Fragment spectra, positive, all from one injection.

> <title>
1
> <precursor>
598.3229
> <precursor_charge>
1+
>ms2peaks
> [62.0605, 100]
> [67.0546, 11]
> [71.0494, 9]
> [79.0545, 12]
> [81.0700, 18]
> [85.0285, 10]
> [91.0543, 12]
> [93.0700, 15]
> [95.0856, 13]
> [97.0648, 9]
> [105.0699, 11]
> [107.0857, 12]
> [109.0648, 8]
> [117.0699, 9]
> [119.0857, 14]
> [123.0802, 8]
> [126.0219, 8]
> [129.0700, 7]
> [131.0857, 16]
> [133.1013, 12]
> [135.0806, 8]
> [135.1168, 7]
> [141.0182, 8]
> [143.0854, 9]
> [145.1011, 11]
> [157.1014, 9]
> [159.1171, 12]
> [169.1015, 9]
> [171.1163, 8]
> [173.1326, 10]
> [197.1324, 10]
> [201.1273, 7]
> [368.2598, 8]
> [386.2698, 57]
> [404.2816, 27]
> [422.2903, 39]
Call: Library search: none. Tentative formulas, best first: C30H48NO11+ (100% of fragment height). Under C30H48NO11+: peaks explained: 422.2903 C24H40NO5+, 404.2816 C24H38NO4+, 386.2698 C24H36NO3+, 368.2598 C24H34NO2+, 201.1273 C14H17O+, 197.1324 C15H17+, 173.1326 C13H17+, 171.1163 C13H15+, 169.1015 C13H13+, 159.1171 C12H15+, 157.1014 C12H13+, 145.1011 C11H13+, 143.0854 C11H11+, 141.0182 C6H5O4+, 135.1168 C10H15+, 135.0806 C9H11O+, 133.1013 C10H13+, 131.0857 C10H11+, 129.0700 C10H9+, 123.0802 C8H11O+, 119.0857 C9H11+, 117.0699 C9H9+, 109.0648 C7H9O+, 107.0857 C8H11+, 105.0699 C8H9+, 97.0648 C6H9O+, 95.0856 C7H11+, 93.0700 C7H9+, 91.0543 C7H7+, 85.0285 C4H5O2+, 81.0700 C6H9+, 79.0545 C6H7+, 71.0494 C4H7O+, 67.0546 C5H7+. Losses from the precursor: C6H8O6 to 422.2903. tR 3.4 min.

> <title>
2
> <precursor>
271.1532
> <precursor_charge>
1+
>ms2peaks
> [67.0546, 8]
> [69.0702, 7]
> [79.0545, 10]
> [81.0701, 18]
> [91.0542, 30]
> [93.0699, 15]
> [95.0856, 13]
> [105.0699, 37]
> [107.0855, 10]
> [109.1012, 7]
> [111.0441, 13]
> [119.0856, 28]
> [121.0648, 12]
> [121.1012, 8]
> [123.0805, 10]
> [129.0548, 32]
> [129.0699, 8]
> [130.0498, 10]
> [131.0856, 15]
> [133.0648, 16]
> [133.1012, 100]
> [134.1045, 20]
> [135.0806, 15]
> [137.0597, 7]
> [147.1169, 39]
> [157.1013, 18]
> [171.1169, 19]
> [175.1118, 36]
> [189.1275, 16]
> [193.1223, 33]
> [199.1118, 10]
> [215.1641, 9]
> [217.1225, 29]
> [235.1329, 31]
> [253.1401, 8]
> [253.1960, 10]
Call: C14H23O5+; most likely C14H22O5 as [M+H]+. No structure assigned. (p = 0.76). tR 3.4 min.
Fragment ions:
67.0546 C5H7+
69.0702 C5H9+
79.0545 C6H7+ (loss of C8H16O5)
81.0701 C6H9+ (loss of C8H14O5)
91.0542 C7H7+ (loss of C7H16O5)
93.0699 C7H9+ (loss of C7H14O5)
95.0856 C7H11+ (loss of C7H12O5)
105.0699 C8H9+ (loss of C6H14O5)
107.0855 C8H11+ (loss of C6H12O5)
109.1012 C8H13+ (loss of C6H10O5)
111.0441 C6H7O2+ (loss of C8H16O3)
119.0856 C9H11+ (loss of C5H12O5)
121.0648 C8H9O+ (loss of C6H14O4)
121.1012 C9H13+ (loss of C5H10O5)
123.0805 C8H11O+ (loss of C6H12O4)
129.0548 C6H9O3+ (loss of C8H14O2)
129.0699 C10H9+ (loss of C4H14O5)
131.0856 C10H11+ (loss of C4H12O5)
133.0648 C9H9O+ (loss of C5H14O4)
133.1012 C10H13+ (loss of C4H10O5)
135.0806 C9H11O+ (loss of C5H12O4)
137.0597 C8H9O2+ (loss of C6H14O3)
147.1169 C11H15+ (loss of C3H8O5)
157.1013 C12H13+ (loss of C2H10O5)
171.1169 C13H15+ (loss of CH8O5)
175.1118 C12H15O+ (loss of C2H8O4)
189.1275 C13H17O+ (loss of CH6O4)
193.1223 C12H17O2+ (loss of C2H6O3)
199.1118 C14H15O+ (loss of H8O4)
215.1641 C12H23O3+ (loss of C2O2)
217.1225 C14H17O2+ (loss of 3 H2O)
235.1329 C14H19O3+ (loss of 2 H2O)

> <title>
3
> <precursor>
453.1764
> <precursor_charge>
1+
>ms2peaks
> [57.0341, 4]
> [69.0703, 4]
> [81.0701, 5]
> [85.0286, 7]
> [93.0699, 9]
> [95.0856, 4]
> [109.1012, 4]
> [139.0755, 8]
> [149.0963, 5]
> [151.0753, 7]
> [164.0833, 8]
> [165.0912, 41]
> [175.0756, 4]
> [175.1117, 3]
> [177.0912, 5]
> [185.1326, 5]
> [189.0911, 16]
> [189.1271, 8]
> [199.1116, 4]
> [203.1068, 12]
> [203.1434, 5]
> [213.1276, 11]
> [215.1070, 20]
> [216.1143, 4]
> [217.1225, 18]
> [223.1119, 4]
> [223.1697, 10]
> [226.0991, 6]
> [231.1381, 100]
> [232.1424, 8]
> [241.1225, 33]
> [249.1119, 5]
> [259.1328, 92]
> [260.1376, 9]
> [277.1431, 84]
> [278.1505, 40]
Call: C22H29O10+; most likely C22H28O10 as [M+H]+. No structure assigned. (p = 0.86). tR 3.3 min.
Fragment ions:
81.0701 C6H9+
85.0286 C4H5O2+
93.0699 C7H9+
139.0755 C8H11O2+
149.0963 C10H13O+
151.0753 C9H11O2+
165.0912 C10H13O2+
177.0912 C11H13O2+
185.1326 C14H17+
189.0911 C12H13O2+
189.1271 C13H17O+
203.1068 C13H15O2+
203.1434 C14H19O+
213.1276 C15H17O+
215.1070 C14H15O2+
217.1225 C14H17O2+
223.1697 C14H23O2+
231.1381 C15H19O2+
241.1225 C16H17O2+
249.1119 C14H17O4+
259.1328 C16H19O3+ (loss of C6H10O7)
277.1431 C16H21O4+ (loss of C6H8O6)
278.1505 C16H22O4+•

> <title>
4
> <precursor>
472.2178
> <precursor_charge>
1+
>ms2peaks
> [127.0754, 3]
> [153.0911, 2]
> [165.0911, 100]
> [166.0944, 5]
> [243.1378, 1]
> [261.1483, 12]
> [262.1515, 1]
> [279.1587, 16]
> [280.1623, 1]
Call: [M+NH4]+ of C22H30O10; probably alpha-CEHC glucuronide, Cc1c(C)c2c(c(C)c1OC1OC(C(=O)O)C(O)C(O)C1O)CCC(C)(CCC(=O)O)O2 or a near isomer. Likely class: Organooxygen compounds. (p = 0.86). tR 3.3 min.
Fragment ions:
165.0911 C10H13O2+
261.1483 C16H21O3+
279.1587 C16H23O4+ (loss of C6H11NO6)
Structure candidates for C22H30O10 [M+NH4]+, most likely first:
alpha-CEHC glucuronide, Cc1c(C)c2c(c(C)c1OC1OC(C(=O)O)C(O)C(O)C1O)CCC(C)(CCC(=O)O)O2, p=0.36
none of these, p=0.64

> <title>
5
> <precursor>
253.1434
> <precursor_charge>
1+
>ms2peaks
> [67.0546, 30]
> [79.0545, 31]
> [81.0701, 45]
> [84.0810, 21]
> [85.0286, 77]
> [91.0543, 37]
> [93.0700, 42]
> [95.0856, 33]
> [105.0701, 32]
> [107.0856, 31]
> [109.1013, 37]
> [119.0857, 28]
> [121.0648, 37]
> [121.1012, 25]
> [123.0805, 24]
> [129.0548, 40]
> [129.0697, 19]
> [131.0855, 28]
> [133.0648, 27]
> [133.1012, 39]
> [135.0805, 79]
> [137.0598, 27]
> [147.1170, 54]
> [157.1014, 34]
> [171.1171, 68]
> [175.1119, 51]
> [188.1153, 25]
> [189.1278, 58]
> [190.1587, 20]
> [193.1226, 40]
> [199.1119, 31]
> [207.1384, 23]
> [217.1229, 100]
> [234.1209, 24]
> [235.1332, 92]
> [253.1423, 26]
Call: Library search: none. No confident formula. Losses from the precursor: H2O to 235.1332, 2 H2O to 217.1229, C2H4O2 to 193.1226, CH2O2 + H2O to 189.1278. Low-mass fragments fit 147.1170 C11H15+, 133.1012 C10H13+, 131.0855 C10H11+, 129.0548 C6H9O3+, 121.1012 C9H13+, 119.0857 C9H11+, 109.1013 C8H13+, 107.0856 C8H11+, 105.0701 C8H9+, 95.0856 C7H11+, 93.0700 C7H9+, 91.0543 C7H7+, 85.0286 C4H5O2+, 84.0810 C5H10N+, 81.0701 C6H9+, 79.0545 C6H7+, 67.0546 C5H7+. Commonly read as 91.0543 (benzyl or tropylium), 84.0810 (lysine or pipecolate immonium), though other structures fit. tR 3.4 min.

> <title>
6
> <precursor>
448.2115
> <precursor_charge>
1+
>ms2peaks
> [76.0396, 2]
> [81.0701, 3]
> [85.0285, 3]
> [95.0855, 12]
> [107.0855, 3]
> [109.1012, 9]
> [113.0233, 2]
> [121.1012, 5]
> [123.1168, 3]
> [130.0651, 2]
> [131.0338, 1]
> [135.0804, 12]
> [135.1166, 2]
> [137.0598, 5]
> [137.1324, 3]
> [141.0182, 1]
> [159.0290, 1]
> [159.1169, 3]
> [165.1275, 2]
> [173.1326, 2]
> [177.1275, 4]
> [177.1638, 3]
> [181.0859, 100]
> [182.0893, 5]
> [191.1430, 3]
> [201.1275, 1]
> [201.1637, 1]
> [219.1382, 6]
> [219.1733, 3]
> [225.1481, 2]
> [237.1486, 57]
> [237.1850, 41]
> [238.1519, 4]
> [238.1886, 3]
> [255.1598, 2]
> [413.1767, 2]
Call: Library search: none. Tentative formulas, best first: C27H30NO5+ (90% of fragment height); C19H34N3O7S+ (97% of fragment height). Under C27H30NO5+: fragment formulas: 237.1486 C14H21O3+, 219.1382 C14H19O2+, 181.0859 C10H13O3+, 137.0598 C8H9O2+, 135.0804 C9H11O+, 121.1012 C9H13+, 109.1012 C8H13+, 95.0855 C7H11+. tR 3.4 min.

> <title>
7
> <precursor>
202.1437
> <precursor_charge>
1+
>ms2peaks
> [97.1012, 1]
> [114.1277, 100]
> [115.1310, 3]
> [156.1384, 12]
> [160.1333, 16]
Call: [M+H]+ of C10H19NO3, probably N-Acetylaminooctanoic acid, CCCCCCC(NC(C)=O)C(=O)O. (p = 0.73). tR 3.3 min.
Fragment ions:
114.1277 C7H16N+ (loss of C3H4O3)
156.1384 C9H18NO+ (loss of CH2O2)
160.1333 C8H18NO2+ (loss of C2H2O)
Structure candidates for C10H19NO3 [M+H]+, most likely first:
N-Acetylaminooctanoic acid, CCCCCCC(NC(C)=O)C(=O)O, p=0.73
none of these, p=0.27

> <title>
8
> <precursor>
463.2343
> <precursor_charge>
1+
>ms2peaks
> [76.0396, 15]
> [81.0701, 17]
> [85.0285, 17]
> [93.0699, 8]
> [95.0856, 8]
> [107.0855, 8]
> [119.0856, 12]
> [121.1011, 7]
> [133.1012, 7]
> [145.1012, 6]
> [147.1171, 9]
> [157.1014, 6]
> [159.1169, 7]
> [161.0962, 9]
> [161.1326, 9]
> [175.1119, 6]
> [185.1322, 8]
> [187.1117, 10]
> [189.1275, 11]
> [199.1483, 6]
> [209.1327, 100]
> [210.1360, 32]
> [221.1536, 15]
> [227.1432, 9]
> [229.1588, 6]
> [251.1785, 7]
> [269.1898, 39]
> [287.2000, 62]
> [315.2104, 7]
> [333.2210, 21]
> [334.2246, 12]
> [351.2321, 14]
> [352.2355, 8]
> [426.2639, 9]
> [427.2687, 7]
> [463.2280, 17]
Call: C25H35O8+; most likely C25H34O8 as [M+H]+. No structure assigned. (p = 0.75). tR 3.4 min.
Fragment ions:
81.0701 C6H9+
85.0285 C4H5O2+
93.0699 C7H9+
95.0856 C7H11+
107.0855 C8H11+
119.0856 C9H11+
121.1011 C9H13+
133.1012 C10H13+
145.1012 C11H13+
147.1171 C11H15+
157.1014 C12H13+
159.1169 C12H15+
161.0962 C11H13O+
161.1326 C12H17+
175.1119 C12H15O+
185.1322 C14H17+
187.1117 C13H15O+
189.1275 C13H17O+
199.1483 C15H19+
209.1327 C16H17+
221.1536 C14H21O2+
227.1432 C16H19O+
229.1588 C16H21O+
251.1785 C19H23+
269.1898 C19H25O+ (loss of C6H10O7)
287.2000 C19H27O2+ (loss of C6H8O6)
315.2104 C24H27+ (loss of CH8O8)
333.2210 C24H29O+ (loss of CH6O7)
351.2321 C24H31O2+ (loss of CH4O6)
463.2280 precursor
Structure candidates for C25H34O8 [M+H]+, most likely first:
6-dehydrotestosterone 17-glucosiduronic acid, CC12CCC(=O)C=C1C=CC1C2CCC2(C)C(OC3OC(C(=O)O)C(O)C(O)C3O)CCC12, p=0.07
CC12CCC3C(CC=C4C=C(OC5OC(C(=O)O)C(O)C(O)C5O)CCC43C)C1CCC2=O, p=0.05
none of these, p=0.88

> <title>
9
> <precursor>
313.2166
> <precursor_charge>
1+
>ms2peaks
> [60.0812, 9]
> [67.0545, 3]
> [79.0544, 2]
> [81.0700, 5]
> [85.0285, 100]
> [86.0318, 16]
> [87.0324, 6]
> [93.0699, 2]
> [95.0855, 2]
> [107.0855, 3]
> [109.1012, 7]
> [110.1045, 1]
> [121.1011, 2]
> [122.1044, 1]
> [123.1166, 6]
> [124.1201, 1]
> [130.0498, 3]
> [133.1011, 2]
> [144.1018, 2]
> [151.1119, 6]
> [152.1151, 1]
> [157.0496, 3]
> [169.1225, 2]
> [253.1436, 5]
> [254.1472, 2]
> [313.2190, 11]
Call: Best ion formula, uncertain: C21H29O2+. This ion alone may not settle the call. (p = 0.57). tR 3.4 min.
Fragment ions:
81.0700 C6H9+
85.0285 C4H5O2+
109.1012 C8H13+
123.1166 C9H15+ (loss of C12H14O2)
151.1119 C10H15O+ (loss of C11H14O)
313.2190 precursor

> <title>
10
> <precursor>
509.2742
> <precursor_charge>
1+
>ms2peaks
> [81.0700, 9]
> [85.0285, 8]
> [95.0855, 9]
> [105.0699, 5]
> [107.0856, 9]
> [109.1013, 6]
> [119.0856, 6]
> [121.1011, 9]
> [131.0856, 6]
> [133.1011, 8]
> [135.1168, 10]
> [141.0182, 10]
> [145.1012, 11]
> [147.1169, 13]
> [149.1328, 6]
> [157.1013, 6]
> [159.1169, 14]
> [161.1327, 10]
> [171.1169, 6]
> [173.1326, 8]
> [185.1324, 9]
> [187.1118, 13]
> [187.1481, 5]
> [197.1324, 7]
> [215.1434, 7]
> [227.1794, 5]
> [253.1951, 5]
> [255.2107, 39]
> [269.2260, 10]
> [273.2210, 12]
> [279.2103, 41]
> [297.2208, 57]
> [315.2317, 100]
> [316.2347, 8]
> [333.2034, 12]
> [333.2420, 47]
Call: Best ion formula, uncertain: C27H41O9+. (p = 0.56). tR 3.4 min.
Fragment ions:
81.0700 C6H9+
85.0285 C4H5O2+
95.0855 C7H11+
105.0699 C8H9+
107.0856 C8H11+
109.1013 C8H13+
119.0856 C9H11+
121.1011 C9H13+
131.0856 C10H11+
133.1011 C10H13+
135.1168 C10H15+
141.0182 C6H5O4+
145.1012 C11H13+
147.1169 C11H15+
149.1328 C11H17+
157.1013 C12H13+
159.1169 C12H15+
161.1327 C12H17+
171.1169 C13H15+
173.1326 C13H17+
185.1324 C14H17+
187.1118 C13H15O+
187.1481 C14H19+
197.1324 C15H17+
215.1434 C15H19O+
227.1794 C17H23+
253.1951 C19H25+
255.2107 C19H27+
269.2260 C20H29+
273.2210 C19H29O+
279.2103 C21H27+
297.2208 C21H29O+
315.2317 C21H31O2+ (loss of C6H10O7)
333.2420 C21H33O3+ (loss of C6H8O6)

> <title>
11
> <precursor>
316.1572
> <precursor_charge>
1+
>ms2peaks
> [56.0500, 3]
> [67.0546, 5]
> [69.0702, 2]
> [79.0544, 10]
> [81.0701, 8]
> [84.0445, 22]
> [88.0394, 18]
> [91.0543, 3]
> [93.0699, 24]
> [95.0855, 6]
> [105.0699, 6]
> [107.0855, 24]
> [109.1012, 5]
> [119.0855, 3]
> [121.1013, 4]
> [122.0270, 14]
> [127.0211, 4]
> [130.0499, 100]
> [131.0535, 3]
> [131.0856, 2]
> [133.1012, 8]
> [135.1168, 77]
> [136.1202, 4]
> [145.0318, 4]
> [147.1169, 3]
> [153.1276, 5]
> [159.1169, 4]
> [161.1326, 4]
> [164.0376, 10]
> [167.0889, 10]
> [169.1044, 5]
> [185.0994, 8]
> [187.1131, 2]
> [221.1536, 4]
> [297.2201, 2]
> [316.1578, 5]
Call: Best ion formula, uncertain: C15H26NO4S+. This scan alone may not settle the call. (p = 0.80). tR 3.4 min.
Fragment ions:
67.0546 C5H7+
79.0544 C6H7+
81.0701 C6H9+
84.0445 C4H6NO+
88.0394 C3H6NO2+
93.0699 C7H9+
95.0855 C7H11+
105.0699 C8H9+
107.0855 C8H11+
109.1012 C8H13+
122.0270 C3H8NO2S+ (loss of C12H18O2)
130.0499 C5H8NO3+ (loss of C10H18OS)
133.1012 C10H13+ (loss of C5H13NO4S)
135.1168 C10H15+ (loss of C5H11NO4S)
145.0318 C6H9O2S+ (loss of C9H17NO2)
153.1276 C10H17O+ (loss of C5H9NO3S)
159.1169 C12H15+ (loss of C3H11NO4S)
164.0376 C5H10NO3S+ (loss of C10H16O)
167.0889 C10H15S+ (loss of C5H11NO4)
169.1044 C10H17S+ (loss of C5H9NO4)
185.0994 C10H17OS+ (loss of C5H9NO3)
316.1578 precursor

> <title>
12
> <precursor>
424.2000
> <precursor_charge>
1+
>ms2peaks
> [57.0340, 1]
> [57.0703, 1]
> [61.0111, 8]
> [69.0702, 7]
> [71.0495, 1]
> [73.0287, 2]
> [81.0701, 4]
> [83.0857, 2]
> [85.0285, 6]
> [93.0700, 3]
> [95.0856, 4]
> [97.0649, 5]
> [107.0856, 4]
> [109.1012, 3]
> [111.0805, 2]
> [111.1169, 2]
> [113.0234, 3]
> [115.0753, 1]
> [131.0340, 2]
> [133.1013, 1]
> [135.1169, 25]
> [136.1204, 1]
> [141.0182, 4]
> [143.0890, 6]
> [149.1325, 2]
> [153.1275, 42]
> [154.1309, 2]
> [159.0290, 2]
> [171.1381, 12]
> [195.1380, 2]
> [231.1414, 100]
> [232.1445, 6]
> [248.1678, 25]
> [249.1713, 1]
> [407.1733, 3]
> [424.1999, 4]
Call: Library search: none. Tentative formulas, best first: C18H34NO8S+ (96% of fragment height). The first would be C18H30O8S as [M+NH4]+. Under C18H34NO8S+: main product ions: 248.1678 C12H26NO2S+, 231.1414 C12H23O2S+, 171.1381 C10H19O2+, 153.1275 C10H17O+, 143.0890 C8H15S+, 135.1169 C10H15+, 107.0856 C8H11+, 97.0649 C6H9O+, 95.0856 C7H11+, 85.0285 C4H5O2+, 69.0702 C5H9+, 61.0111 C2H5S+. Losses from the precursor: C6H8O6 to 248.1678. tR 3.3 min.

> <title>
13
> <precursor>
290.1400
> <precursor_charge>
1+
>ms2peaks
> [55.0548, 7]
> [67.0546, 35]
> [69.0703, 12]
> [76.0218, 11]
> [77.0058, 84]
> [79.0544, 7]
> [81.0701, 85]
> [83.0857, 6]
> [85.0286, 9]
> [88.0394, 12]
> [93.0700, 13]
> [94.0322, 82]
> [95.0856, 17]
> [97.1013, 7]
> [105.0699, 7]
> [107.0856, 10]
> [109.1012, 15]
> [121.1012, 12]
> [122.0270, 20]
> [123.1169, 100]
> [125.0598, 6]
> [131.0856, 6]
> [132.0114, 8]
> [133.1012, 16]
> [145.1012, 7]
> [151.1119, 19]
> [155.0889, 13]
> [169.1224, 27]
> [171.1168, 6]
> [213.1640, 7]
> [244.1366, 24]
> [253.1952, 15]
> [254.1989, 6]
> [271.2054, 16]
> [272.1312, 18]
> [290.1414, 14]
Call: C13H24NO4S+; most likely C13H23NO4S as [M+H]+. No structure assigned. Likely class: Carboxylic acids and derivatives. (p = 0.78). tR 3.3 min.
Fragment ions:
55.0548 C4H7+
67.0546 C5H7+
69.0703 C5H9+
76.0218 C2H6NS+
77.0058 C2H5OS+
79.0544 C6H7+
81.0701 C6H9+
83.0857 C6H11+
85.0286 C4H5O2+
88.0394 C3H6NO2+
93.0700 C7H9+ (loss of C6H15NO4S)
94.0322 C2H8NOS+ (loss of C11H16O3)
95.0856 C7H11+ (loss of C6H13NO4S)
97.1013 C7H13+ (loss of C6H11NO4S)
105.0699 C8H9+ (loss of C5H15NO4S)
107.0856 C8H11+ (loss of C5H13NO4S)
109.1012 C8H13+ (loss of C5H11NO4S)
121.1012 C9H13+ (loss of C4H11NO4S)
122.0270 C3H8NO2S+ (loss of C10H16O2)
123.1169 C9H15+ (loss of C4H9NO4S)
125.0598 C7H9O2+ (loss of C6H15NO2S)
131.0856 C10H11+ (loss of C3H13NO4S)
132.0114 C4H6NO2S+ (loss of C9H18O2)
133.1012 C10H13+ (loss of C3H11NO4S)
145.1012 C11H13+ (loss of C2H11NO4S)
151.1119 C10H15O+ (loss of C3H9NO3S)
155.0889 C9H15S+ (loss of C4H9NO4)
169.1224 C10H17O2+ (loss of C3H7NO2S)
244.1366 C12H22NO2S+ (loss of CH2O2)
272.1312 C13H22NO3S+ (loss of H2O)
290.1414 precursor

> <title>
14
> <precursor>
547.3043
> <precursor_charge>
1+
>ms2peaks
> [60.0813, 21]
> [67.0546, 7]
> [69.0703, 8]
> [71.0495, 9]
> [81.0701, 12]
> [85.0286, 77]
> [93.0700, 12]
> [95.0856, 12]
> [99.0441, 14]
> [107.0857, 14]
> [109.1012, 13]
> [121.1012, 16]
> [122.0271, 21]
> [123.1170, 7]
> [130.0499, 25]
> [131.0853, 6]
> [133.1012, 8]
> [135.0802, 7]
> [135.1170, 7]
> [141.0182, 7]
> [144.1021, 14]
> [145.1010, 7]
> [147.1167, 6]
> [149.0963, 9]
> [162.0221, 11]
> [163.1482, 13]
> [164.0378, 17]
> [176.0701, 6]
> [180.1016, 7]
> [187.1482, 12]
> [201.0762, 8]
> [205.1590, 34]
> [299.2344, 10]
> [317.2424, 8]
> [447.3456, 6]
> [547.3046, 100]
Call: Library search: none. Tentative formulas, best first: C26H47N2O8S+ (100% of fragment height). Low-mass fragments fit 163.1482 C12H19+, 149.0963 C10H13O+, 147.1167 C11H15+, 145.1010 C11H13+, 144.1021 C7H14NO2+, 135.1170 C10H15+, 133.1012 C10H13+, 131.0853 C10H11+, 130.0499 C5H8NO3+, 123.1170 C9H15+, 121.1012 C9H13+, 109.1012 C8H13+, 107.0857 C8H11+, 99.0441 C5H7O2+, 95.0856 C7H11+, 93.0700 C7H9+, 85.0286 C4H5O2+, 81.0701 C6H9+, 71.0495 C4H7O+, 69.0703 C5H9+, 67.0546 C5H7+, 60.0813 C3H10N+. Commonly read as 85.0286 (the acylcarnitine marker), though other structures fit. tR 3.4 min.

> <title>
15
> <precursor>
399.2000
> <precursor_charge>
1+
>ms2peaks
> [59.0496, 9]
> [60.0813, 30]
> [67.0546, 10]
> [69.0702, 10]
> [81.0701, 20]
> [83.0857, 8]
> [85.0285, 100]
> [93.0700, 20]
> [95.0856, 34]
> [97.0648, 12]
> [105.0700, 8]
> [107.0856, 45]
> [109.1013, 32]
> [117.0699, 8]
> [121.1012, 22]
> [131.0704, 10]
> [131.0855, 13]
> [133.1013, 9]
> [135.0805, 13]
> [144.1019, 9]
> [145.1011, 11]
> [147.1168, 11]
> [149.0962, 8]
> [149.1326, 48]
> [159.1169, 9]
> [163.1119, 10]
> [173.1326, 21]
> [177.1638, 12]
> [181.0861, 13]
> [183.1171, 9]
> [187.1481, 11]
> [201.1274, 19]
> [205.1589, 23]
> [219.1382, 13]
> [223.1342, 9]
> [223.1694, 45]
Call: Best ion formula, uncertain: C20H31O8+. (p = 0.63). tR 3.3 min.
Fragment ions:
59.0496 C3H7O+
67.0546 C5H7+
69.0702 C5H9+
81.0701 C6H9+
83.0857 C6H11+
85.0285 C4H5O2+
93.0700 C7H9+
95.0856 C7H11+
97.0648 C6H9O+
105.0700 C8H9+
107.0856 C8H11+
109.1013 C8H13+
117.0699 C9H9+
121.1012 C9H13+
131.0704 C6H11O3+
131.0855 C10H11+
133.1013 C10H13+
135.0805 C9H11O+
145.1011 C11H13+
147.1168 C11H15+
149.0962 C10H13O+
149.1326 C11H17+
159.1169 C12H15+
163.1119 C11H15O+
173.1326 C13H17+
177.1638 C13H21+
181.0861 C10H13O3+
183.1171 C14H15+
187.1481 C14H19+
201.1274 C14H17O+ (loss of C6H14O7)
205.1589 C14H21O+ (loss of C6H10O7)
219.1382 C14H19O2+ (loss of C6H12O6)
223.1342 C13H19O3+ (loss of C7H12O5)
223.1694 C14H23O2+ (loss of C6H8O6)

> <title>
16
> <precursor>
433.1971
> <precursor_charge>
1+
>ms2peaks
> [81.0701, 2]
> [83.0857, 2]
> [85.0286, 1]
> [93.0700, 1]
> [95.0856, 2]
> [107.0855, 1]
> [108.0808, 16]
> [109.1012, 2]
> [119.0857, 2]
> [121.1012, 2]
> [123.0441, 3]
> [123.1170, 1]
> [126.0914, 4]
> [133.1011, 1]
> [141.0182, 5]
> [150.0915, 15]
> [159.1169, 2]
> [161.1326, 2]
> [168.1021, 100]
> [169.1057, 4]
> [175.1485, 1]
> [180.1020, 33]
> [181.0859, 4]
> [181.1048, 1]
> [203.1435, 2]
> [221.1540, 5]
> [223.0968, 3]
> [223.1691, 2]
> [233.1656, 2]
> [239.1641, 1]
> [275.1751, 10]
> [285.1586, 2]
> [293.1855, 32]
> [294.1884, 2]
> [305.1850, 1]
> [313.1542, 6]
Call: Best ion formula, uncertain: C22H29N2O7+. This scan alone may not settle the call. (p = 0.73). tR 3.3 min.
Fragment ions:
108.0808 C7H10N+
126.0914 C7H12NO+
141.0182 C6H5O4+
150.0915 C9H12NO+
168.1021 C9H14NO2+
180.1020 C10H14NO2+
221.1540 C14H21O2+
275.1751 C16H23N2O2+ (loss of C6H6O5)
293.1855 C16H25N2O3+ (loss of C6H4O4)
313.1542 C18H21N2O3+ (loss of C4H8O4)

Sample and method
Sample origin: Homo sapiens
Acquired on: Q Exactive
Material: urine
Clinical group: healthy
Extract: methanol
Method: C18 positive ESI, Q Exactive
Project: Amerindians UrbanizationGradient
Tags: feces, urine, skin, urban
